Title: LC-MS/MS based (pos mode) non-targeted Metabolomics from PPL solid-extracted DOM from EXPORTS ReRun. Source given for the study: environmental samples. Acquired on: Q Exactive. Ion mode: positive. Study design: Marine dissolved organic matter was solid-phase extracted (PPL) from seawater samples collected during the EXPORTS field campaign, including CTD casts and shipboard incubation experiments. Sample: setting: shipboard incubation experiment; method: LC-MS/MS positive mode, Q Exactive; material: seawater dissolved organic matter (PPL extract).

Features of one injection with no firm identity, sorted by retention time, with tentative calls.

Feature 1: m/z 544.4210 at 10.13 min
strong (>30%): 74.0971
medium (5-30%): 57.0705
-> Fragments with one fitting formula: 74.0971 C4H12N+. Candidate ion formulas, none certain: C30H58NO7+ (45% of fragment height). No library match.

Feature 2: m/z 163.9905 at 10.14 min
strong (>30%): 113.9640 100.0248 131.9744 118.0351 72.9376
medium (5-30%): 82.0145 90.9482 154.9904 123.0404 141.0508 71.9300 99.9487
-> Reads as iron adduct ion (FeC5H6N3+). (p = 0.90)

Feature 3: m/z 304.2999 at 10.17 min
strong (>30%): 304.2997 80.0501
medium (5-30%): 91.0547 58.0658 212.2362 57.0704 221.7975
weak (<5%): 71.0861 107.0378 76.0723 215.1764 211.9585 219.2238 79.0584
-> [M]+ of C21H38N; a weak lead is Benzododecinium, CCCCCCCCCCCC[N+](C)(C)Cc1ccccc1 or something close to it. (p = 0.69).
Chance of each structure for C21H38N [M]+: Benzododecinium, CCCCCCCCCCCC[N+](C)(C)Cc1ccccc1 0.69 | Cetylpyridinium, CCCCCCCCCCCCCCCC[n+]1ccccc1 0.06 | something else 0.25
Fragment ions: 304.2997 C21H38N+ precursor | 91.0547 C7H7+ | 80.0501 C5H6N+ | 71.0861 C5H11+ | 58.0658 C3H8N+ | 57.0704 C4H9+

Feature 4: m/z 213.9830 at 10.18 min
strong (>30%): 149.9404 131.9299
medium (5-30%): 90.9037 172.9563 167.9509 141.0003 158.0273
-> Likely inorganic or metal-containing ion. This scan alone may not settle the call. (p = 0.78)

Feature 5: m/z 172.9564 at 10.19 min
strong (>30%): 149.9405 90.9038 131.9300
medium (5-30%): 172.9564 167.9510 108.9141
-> Likely inorganic or metal-containing ion. (p = 0.80)

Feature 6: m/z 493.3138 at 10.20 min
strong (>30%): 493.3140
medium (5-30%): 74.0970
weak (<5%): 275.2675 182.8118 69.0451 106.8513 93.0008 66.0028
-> Ion formula C26H46NaO7+; adduct and structure open. Another ion of the same compound would help confirm this.

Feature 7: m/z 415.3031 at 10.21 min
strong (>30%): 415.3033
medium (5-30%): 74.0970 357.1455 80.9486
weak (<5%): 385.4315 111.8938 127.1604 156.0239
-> Ion formula C21H44NaO6+; adduct and structure open. Another ion of the same compound would help confirm this.

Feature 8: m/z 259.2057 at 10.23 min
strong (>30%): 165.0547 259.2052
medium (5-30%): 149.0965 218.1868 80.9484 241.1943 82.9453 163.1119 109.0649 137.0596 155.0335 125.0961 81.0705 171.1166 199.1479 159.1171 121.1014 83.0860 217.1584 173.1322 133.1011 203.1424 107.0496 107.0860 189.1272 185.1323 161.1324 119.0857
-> Tentative composition C18H27O+. Some main peaks are unassigned, so the spectrum may be mixed.

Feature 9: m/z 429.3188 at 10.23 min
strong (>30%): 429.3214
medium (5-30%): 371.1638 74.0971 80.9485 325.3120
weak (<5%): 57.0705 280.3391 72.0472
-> Ion formula C22H46NaO6+; adduct and structure open. Another ion of the same compound would help confirm this.

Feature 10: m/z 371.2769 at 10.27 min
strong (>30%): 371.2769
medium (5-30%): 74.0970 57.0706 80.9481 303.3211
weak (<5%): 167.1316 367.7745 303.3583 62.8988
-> Ion formula C19H40NaO5+; adduct and structure open. Another ion of the same compound would help confirm this.

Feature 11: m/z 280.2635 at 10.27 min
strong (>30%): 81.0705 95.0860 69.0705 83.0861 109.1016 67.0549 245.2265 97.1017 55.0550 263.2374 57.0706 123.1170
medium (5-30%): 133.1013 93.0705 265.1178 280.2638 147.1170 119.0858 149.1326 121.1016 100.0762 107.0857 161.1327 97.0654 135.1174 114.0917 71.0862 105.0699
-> A weak lead: FA 18:2 amide, C18H33NO, [M+H]+. (p = 0.66).
Fragment ions: 280.2638 C18H34NO+ precursor | 263.2374 C18H31O+ (NH3 lost) | 245.2265 C18H29+ (H2O + NH3 lost) | 149.1326 C11H17+ | 147.1170 C11H15+ | 135.1174 C10H15+ | 133.1013 C10H13+ | 123.1170 C9H15+ | 121.1016 C9H13+ | 119.0858 C9H11+ | 114.0917 C6H12NO+ | 109.1016 C8H13+ | 107.0857 C8H11+ | 105.0699 C8H9+ | 100.0762 C5H10NO+ | 97.1017 C7H13+ | 97.0654 C6H9O+ | 95.0860 C7H11+ | 93.0705 C7H9+ | 83.0861 C6H11+ | 81.0705 C6H9+ | 71.0862 C5H11+ | 69.0705 C5H9+ | 67.0549 C5H7+ | 57.0706 C4H9+ | 55.0550 C4H7+

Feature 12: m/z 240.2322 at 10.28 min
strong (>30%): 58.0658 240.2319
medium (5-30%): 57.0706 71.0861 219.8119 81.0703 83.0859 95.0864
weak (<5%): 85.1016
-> C15H30NO+; most likely C15H29NO as [M+H]+. No structure assigned. (p = 0.77).
Fragment ions: 240.2319 C15H30NO+ precursor | 95.0864 C7H11+ | 85.1016 C6H13+ | 83.0859 C6H11+ | 81.0703 C6H9+ | 71.0861 C5H11+ | 58.0658 C3H8N+ | 57.0706 C4H9+

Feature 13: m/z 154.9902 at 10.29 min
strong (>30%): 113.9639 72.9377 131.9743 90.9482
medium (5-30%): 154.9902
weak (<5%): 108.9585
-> Likely inorganic or metal-containing ion. (p = 0.80)

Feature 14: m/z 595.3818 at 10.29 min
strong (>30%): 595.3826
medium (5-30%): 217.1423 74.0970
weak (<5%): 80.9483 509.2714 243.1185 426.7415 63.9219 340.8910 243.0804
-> Ion formula C31H56NaO9+; adduct and structure open. Another ion of the same compound would help confirm this.

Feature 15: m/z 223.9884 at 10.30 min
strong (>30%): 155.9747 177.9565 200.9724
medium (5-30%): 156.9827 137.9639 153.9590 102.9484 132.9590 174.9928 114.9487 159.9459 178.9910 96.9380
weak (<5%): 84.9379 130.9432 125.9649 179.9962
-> Likely inorganic or metal-containing ion. (p = 0.80)
